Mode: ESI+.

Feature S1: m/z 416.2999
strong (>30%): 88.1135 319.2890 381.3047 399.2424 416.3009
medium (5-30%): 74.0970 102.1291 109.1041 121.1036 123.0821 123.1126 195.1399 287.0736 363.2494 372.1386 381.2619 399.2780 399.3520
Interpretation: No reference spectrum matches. No confident formula. Precursor loses H2O + NH3 to 381.2619. Small ions: 102.1291 C6H16N+, 88.1135 C5H14N+, 74.0970 C4H12N+. tR 0.8 min.

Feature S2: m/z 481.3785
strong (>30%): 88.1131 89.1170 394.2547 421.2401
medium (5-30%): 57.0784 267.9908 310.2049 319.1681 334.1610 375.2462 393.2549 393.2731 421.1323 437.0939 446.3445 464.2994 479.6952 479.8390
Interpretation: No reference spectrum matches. No confident formula. Precursor loses H2O + NH3 to 446.3445. Small ions: 88.1131 C5H14N+. tR 0.8 min.

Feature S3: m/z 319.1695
strong (>30%): 119.0858 [C9H11+] 319.1703 [C22H23O2+ (precursor)]
medium (5-30%): 91.0548 [C7H7+] 98.9795 105.0295 117.0679 143.0917 175.0754 [C11H11O2+] 217.1021 [C17H13+] 218.1111 [C17H14+•] 233.1328 [C18H17+ (C4H6O2 lost)] 261.1305 273.1596 277.1709 286.1410 291.1763 [C21H23O+ (CO lost)] 301.1680 302.2885
Interpretation: Tentative composition C22H23O2+. Confidence 0.54. tR 0.8 min.

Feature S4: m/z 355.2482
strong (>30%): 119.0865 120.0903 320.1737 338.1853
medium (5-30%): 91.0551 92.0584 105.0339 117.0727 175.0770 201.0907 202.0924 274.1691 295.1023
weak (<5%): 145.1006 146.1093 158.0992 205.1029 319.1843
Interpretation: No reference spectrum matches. No confident formula. Small ions: 119.0865 C9H11+, 91.0551 C7H7+. tR 0.8 min.

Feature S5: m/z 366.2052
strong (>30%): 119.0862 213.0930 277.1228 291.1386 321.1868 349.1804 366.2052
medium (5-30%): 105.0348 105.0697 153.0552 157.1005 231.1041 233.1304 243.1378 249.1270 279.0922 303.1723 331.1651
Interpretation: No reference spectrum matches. Formula candidates: C23H28NO3+ (score 0.61, explains 78%). Under C23H28NO3+: main product ions: 349.1804 C23H25O3+, 321.1868 C22H25O2+, 291.1386 C20H19O2+, 277.1228 C19H17O2+, 249.1270 C18H17O+, 243.1378 C16H19O2+, 213.0930 C14H13O2+, 153.0552 C8H9O3+, 119.0862 C9H11+, 105.0697 C8H9+, 105.0348 C7H5O+. Precursor loses NH3 to 349.1804. tR 0.8 min.

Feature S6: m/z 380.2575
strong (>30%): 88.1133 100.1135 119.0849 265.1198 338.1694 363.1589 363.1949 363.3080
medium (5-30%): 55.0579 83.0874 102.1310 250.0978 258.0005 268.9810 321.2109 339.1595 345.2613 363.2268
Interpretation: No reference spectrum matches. No confident formula. Small ions: 100.1135 C6H14N+, 88.1133 C5H14N+. tR 0.8 min.

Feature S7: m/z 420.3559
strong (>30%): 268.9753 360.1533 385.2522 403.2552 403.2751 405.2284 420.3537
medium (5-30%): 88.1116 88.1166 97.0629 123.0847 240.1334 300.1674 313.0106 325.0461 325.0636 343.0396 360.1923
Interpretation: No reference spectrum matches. No confident formula. Small ions: 88.1116 C5H14N+. tR 0.9 min.

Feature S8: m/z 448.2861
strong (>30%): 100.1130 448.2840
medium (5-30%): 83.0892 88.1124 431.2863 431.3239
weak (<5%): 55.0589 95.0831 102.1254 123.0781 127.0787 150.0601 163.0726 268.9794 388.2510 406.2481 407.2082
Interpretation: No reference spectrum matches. No confident formula. Small ions: 100.1130 C6H14N+, 88.1124 C5H14N+. tR 0.9 min.

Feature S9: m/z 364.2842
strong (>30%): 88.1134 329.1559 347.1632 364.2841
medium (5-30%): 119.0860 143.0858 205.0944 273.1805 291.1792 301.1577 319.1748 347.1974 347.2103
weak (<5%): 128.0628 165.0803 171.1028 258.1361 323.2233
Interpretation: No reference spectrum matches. No confident formula. Small ions: 143.0858 C11H11+, 119.0860 C9H11+, 88.1134 C5H14N+. tR 0.9 min.

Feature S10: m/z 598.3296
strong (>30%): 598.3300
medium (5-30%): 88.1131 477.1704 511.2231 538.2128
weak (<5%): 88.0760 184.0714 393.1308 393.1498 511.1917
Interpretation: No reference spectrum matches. No confident formula. Small ions: 88.1131 C5H14N+, 88.0760 C4H10NO+. tR 0.9 min.

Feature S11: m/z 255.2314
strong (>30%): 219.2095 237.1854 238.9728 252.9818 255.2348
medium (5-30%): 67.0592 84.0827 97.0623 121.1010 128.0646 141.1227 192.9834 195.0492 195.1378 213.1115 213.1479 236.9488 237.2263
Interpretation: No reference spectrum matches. No confident formula. tR 1.0 min.

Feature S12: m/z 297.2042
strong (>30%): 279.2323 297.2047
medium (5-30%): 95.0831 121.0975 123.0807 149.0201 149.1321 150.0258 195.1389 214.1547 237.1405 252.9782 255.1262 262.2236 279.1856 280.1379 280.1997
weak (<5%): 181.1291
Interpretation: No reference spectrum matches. No confident formula. Small ions: 121.0975 C4H13N2O2+. tR 1.0 min.

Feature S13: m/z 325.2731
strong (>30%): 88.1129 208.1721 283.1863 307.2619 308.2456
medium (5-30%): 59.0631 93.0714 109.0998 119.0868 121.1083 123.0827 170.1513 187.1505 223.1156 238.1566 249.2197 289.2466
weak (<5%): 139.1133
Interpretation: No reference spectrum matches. No confident formula. Precursor loses H2O to 307.2619. Small ions: 119.0868 C9H11+, 88.1129 C5H14N+. tR 1.0 min.

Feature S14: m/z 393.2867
strong (>30%): 376.2595 [C21H34N3O3+ (NH3 lost)]
medium (5-30%): 275.0817 393.2874 [C21H37N4O3+ (precursor)]
weak (<5%): 91.0561 119.0854 209.1318 252.9866 253.9854 255.0004 255.9959 257.0720 269.9787 275.1699 292.2003 293.1841 302.1885 358.2461
Interpretation: Tentatively CC(C)(C)C(=O)Nc1cc(NC(=O)C(C)(C)C)cc(NC(=O)C(C)(C)C)c1 (C21H33N3O3, [M+NH4]+). Class: Benzene and substituted derivatives. This scan alone may not settle the call. Confidence 0.60. tR 1.0 min.
Structure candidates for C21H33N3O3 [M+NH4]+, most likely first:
  CC(C)(C)C(=O)Nc1cc(NC(=O)C(C)(C)C)cc(NC(=O)C(C)(C)C)c1 (60%)
  N-[3,5-bis(2-methylbutanoylamino)phenyl]-2-methylbutanamide, CCC(C)C(=O)Nc1cc(NC(=O)C(C)CC)cc(NC(=O)C(C)CC)c1 (4%)
  none of these (36%)

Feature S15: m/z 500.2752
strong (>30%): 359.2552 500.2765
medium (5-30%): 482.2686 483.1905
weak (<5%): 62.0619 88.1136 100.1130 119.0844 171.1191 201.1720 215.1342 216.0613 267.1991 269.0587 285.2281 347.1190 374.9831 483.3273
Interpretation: Tentative composition C25H43NO7P+. This scan alone may not settle the call. tR 1.0 min.

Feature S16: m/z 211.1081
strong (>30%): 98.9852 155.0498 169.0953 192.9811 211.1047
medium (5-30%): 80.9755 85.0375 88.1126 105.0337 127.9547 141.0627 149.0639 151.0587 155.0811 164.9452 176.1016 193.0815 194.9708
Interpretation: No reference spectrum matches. No confident formula. tR 1.1 min.

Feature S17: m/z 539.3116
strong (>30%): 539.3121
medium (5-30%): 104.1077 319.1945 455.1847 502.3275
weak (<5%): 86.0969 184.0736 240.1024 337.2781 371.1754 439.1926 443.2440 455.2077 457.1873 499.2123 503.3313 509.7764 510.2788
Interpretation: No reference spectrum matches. No confident formula. Small ions: 104.1077 C5H14NO+, 86.0969 C5H12N+. tR 1.3 min.

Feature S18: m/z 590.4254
strong (>30%): 531.2490 590.4243 [C31H60NO9+ (precursor)]
medium (5-30%): 291.2318 [C19H31O2+] 573.4003 [C31H57O9+ (NH3 lost)]
weak (<5%): 89.0622 104.1076 133.0882 146.9830 177.1107 247.2078 [C17H27O+] 273.2233 [C19H29O+] 335.2542 447.2626 [C22H39O9+] 487.2208 489.2715 491.2724 493.4113 [C27H57O7+ (C4H3NO2 lost)] 510.4331
Interpretation: The ion is C31H60NO9+. Confidence 0.96. tR 1.5 min.

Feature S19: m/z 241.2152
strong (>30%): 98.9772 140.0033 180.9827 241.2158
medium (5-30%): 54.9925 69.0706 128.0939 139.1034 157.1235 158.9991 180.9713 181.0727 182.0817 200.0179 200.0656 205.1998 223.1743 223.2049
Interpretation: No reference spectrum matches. No confident formula. Precursor loses H2O to 223.2049. Small ions: 69.0706 C5H9+. tR 1.5 min.

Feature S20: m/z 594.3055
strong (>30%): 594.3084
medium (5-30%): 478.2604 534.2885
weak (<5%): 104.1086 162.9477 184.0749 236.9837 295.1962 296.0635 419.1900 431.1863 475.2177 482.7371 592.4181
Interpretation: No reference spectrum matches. Formula candidates: C29H49NNaO8S+ (score 0.17, explains 83%). Precursor loses C2H4O2 to 534.2885. tR 1.5 min.

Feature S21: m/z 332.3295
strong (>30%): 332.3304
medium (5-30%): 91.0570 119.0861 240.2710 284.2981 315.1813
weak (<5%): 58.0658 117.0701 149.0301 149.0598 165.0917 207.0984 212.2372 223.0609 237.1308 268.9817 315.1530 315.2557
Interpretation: Tentative composition C23H42N+. This scan alone may not settle the call. tR 1.6 min.

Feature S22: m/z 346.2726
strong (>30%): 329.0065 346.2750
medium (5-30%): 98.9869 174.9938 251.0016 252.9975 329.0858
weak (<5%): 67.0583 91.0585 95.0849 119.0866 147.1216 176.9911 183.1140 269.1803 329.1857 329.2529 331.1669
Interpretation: Tentative composition C20H37NNaO2+. This ion alone may not settle the call. tR 1.6 min.

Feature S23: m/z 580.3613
strong (>30%): 184.0734 [C5H15NO4P+] 522.3544 [C26H53NO7P+ (C2H2O2 lost)] 580.3597 [C28H55NO9P+ (precursor)]
weak (<5%): 86.0972 104.1101 124.9998 497.3438 504.3426
Interpretation: A weak lead: PC 20:1;O, C28H54NO9P, [M+H]+. This ion alone may not settle the call. Confidence 0.62. tR 1.6 min.

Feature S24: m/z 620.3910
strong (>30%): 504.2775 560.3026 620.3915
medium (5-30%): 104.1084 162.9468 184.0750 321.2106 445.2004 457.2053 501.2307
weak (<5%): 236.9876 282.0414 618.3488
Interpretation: Tentative composition C31H59NO9P+. tR 1.7 min.

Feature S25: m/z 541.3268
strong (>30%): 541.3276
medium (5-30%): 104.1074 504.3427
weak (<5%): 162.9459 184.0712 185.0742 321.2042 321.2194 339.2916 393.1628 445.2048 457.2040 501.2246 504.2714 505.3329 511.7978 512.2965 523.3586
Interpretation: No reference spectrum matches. No confident formula. Small ions: 104.1074 C5H14NO+. tR 1.8 min.

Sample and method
Species: Mus musculus
Health: control
Material: plasma
Genotype: db/m
Enos background: +/+
Dataset: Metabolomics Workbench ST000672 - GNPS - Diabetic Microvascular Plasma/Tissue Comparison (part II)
